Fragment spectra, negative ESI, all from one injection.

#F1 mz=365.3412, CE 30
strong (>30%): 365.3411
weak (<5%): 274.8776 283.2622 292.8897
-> Best ion formula, uncertain: C24H45O2-. Elutes at 267 s.

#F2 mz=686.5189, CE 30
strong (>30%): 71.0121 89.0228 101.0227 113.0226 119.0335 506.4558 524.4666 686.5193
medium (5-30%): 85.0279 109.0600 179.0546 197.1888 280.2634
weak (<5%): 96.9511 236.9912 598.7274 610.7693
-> Neutral losses: C6H10O5 to 524.4666, C6H12O6 to 506.4558. Elutes at 252 s.

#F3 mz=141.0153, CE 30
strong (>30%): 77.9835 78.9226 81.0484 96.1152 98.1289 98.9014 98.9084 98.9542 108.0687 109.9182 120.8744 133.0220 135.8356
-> Reads as inorganic or metal-containing ion. Elutes at 308 s.

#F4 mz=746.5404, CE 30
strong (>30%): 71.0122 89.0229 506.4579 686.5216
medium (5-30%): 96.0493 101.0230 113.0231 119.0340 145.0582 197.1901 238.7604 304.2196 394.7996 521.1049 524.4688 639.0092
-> The ion is C44H76NO6S-. A better scan would help confirm this. Elutes at 252 s.

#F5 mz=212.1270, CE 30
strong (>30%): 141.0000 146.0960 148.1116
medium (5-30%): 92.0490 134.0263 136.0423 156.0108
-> Neutral losses: CH2O2 + H2O to 148.1116. The spectrum may be mixed. Elutes at 296 s.

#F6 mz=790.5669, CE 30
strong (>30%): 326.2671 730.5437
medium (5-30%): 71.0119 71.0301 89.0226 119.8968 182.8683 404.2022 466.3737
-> Probably HexCer 34:1;O4, C40H77NO10, as [M+CH3COO]-. Elutes at 262 s.
Fragment ions: 730.5437 C40H76NO10- (loss of C2H4O2) | 466.3737 C24H52NO7- | 404.2022 C19H32O9-• | 326.2671 C19H36NO3-

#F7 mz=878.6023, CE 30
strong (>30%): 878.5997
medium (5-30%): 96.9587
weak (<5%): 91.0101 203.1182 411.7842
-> C46H88NO12S-; most likely C46H89NO12S as [M-H]-. No structure assigned. Class: Sphingolipids. Elutes at 320 s.
Fragment ions: 878.5997 C46H88NO12S- precursor | 96.9587 HO4S-

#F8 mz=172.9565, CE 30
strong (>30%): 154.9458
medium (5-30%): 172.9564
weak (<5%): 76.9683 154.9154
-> Best ion formula, uncertain: C7H3Cl2O-. Possibly formed in the source. Elutes at 293 s.

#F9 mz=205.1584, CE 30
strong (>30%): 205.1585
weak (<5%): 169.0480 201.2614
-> Best ion formula, uncertain: C14H21O-. A better scan would help confirm this. Elutes at 283 s.

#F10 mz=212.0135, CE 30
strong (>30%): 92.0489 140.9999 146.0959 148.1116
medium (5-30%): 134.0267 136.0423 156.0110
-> No annotation. The spectrum may be mixed. Elutes at 279 s.

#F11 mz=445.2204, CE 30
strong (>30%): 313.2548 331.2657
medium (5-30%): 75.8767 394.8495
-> Best ion formula, uncertain: C25H33O7-. Elutes at 319 s.

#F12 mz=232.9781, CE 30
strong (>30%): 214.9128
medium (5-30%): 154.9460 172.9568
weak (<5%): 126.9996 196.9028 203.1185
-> Reads as inorganic or metal-containing ion. The spectrum may be mixed. Elutes at 237 s.

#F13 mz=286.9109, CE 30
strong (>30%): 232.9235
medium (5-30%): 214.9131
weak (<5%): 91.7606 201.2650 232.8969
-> Reads as inorganic or metal-containing ion. A better scan would help confirm this. Elutes at 276 s.

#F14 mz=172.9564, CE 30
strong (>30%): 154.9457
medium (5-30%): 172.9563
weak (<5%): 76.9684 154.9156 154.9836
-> Best ion formula, uncertain: C7H3Cl2O-. Possibly formed in the source. Elutes at 237 s.

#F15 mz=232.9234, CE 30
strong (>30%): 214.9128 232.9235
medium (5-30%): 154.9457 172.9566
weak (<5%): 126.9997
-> Reads as inorganic or metal-containing ion. Elutes at 238 s.

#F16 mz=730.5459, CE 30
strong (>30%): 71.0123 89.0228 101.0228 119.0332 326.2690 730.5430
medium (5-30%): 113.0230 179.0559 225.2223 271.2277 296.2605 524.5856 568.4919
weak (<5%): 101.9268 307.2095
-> Best ion formula, uncertain: C40H76NO10-. Another ion of the same compound would help confirm this. Elutes at 260 s.

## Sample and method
Organism or sample type: Homo sapiens
Acquired on: Thermo Q Exactive Plus Orbitrap
Material: jejunum lumen supernatant
Method: CSH, negative mode
Time: time point 7
Sample: factor: Time point 7
Study: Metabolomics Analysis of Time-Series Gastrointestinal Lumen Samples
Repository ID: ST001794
